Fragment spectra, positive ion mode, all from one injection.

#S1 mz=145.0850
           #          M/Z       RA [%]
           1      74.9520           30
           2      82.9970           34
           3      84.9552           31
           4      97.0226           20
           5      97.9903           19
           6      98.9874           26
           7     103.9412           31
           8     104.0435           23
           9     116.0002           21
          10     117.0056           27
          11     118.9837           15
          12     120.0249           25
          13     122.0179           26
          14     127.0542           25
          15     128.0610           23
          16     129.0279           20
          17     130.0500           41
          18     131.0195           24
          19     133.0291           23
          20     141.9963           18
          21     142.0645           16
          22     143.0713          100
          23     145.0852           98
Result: Best ion formula, uncertain: C7H13O3+. A better scan would help confirm this. Retention time: 77 s.

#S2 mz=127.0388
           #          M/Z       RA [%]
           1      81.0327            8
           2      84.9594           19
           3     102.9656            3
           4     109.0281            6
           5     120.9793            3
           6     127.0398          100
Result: Ion formula C6H7O3+; adduct and structure open. Retention time: 82 s.

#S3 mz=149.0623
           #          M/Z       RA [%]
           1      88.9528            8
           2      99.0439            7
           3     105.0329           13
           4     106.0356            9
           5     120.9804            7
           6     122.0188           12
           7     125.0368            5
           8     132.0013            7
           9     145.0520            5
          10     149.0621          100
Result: Best ion formula, uncertain: C6H13O2S+. A better scan would help confirm this. Retention time: 89 s.

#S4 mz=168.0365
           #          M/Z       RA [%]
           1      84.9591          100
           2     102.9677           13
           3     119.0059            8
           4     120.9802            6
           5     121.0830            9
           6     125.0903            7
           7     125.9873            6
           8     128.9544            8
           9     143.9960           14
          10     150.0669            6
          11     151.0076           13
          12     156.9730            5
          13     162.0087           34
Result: Likely inorganic or metal-containing ion. (p = 0.80). Retention time: 70 s.

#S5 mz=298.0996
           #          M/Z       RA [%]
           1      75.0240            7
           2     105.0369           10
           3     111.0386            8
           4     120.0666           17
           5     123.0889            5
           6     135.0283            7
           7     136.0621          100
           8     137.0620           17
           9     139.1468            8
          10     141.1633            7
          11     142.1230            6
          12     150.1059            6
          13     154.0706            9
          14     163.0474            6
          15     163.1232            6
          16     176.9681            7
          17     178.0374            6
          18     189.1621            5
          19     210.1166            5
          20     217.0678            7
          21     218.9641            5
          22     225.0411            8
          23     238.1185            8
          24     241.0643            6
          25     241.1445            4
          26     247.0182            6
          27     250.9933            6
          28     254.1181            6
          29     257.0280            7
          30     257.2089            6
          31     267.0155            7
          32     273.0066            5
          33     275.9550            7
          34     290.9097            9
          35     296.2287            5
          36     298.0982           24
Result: [M+H]+ of C11H15N5O3S; a weak lead is 5'-methylthioadenosine, CSCC1OC(n2cnc3c(N)ncnc32)C(O)C1O or something close to it. (p = 0.56). Retention time: 65 s.
Possible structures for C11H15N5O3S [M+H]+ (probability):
  5'-methylthioadenosine, CSCC1OC(n2cnc3c(N)ncnc32)C(O)C1O (36%)
  not listed (64%)
Peaks:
  105.0369: C4H9OS+ loss of C7H7N5O2
  120.0666: C4H10NO3+ loss of C7H6N4S
  136.0621: C5H6N5+ loss of C6H10O3S
  142.1230: C8H16NO+ loss of C3N4O2S
  163.1232: C10H15N2+ loss of CHN3O3S
  238.1185: C11H16N3O3+ loss of N2S
  241.0643: C10H13N2O3S+ loss of CH3N3
  298.0982: precursor

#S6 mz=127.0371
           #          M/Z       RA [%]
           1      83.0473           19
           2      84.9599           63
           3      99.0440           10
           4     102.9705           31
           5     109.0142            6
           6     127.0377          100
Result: Likely inorganic or metal-containing ion. A better scan would help confirm this. (p = 0.69). Retention time: 87 s.

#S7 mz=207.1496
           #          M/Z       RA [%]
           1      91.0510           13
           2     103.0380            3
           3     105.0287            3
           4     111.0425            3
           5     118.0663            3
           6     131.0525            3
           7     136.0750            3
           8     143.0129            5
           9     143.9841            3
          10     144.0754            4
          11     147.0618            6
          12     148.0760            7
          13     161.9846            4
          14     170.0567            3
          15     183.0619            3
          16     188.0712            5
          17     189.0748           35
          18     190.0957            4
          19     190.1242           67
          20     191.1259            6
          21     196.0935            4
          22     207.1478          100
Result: Likely formula C12H18N2O ([M+H]+, ion C12H19N2O+). (p = 0.70). Retention time: 64 s.
Peaks:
  118.0663: C8H8N+ loss of C4H11NO
  136.0750: C8H10NO+ loss of C4H9N
  148.0760: C9H10NO+ loss of C3H9N
  190.1242: C12H16NO+ loss of NH3
  207.1478: precursor

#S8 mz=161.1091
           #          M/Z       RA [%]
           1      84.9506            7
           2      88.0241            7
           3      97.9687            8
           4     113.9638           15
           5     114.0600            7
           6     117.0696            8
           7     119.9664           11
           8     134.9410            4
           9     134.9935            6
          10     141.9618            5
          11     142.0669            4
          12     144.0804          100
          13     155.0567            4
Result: Likely formula C10H12N2 ([M+H]+, ion C10H13N2+). (p = 0.70). Retention time: 74 s.
Possible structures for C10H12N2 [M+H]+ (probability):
  Anatabine, C1=CCC(c2cccnc2)NC1 (13%)
  not listed (87%)
Peaks:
  117.0696: C9H9+ loss of CH4N2
  144.0804: C10H10N+ loss of NH3

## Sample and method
Organism or sample type: Homo sapiens
Mass spectrometer: impact
Run details: extract: ethanol-water (9:1); clinical group: healthy; method: C18 reverse phase, ESI positive, Maxis Impact HD; material: feces; time: day 2
Title: Malawi Legume Study
MassIVE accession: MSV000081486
